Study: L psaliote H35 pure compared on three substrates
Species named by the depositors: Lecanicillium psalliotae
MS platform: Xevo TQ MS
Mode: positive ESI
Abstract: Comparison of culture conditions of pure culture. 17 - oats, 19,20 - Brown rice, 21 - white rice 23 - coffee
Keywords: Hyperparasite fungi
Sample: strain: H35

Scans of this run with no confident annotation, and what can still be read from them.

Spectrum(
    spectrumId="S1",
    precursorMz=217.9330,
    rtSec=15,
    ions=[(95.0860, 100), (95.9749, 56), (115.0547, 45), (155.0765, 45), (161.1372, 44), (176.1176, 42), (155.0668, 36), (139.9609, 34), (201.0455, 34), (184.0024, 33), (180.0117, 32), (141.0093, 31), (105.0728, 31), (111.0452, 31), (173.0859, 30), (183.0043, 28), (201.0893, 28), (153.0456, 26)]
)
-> Formula: undetermined. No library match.

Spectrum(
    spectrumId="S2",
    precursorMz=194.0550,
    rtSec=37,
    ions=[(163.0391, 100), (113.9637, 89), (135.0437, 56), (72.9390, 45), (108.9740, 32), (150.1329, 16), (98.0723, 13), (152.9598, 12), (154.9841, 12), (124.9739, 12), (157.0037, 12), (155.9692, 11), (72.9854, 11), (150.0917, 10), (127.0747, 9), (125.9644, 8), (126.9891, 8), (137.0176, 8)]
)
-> Formula: undetermined. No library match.

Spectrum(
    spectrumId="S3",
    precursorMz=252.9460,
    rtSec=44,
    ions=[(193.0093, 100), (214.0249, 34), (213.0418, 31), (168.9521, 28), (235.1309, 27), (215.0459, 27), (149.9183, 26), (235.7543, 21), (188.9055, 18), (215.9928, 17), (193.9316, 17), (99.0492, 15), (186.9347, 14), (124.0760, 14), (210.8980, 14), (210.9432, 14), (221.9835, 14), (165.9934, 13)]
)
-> Neutral losses: C3H6 to 210.8980. Formula: undetermined. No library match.
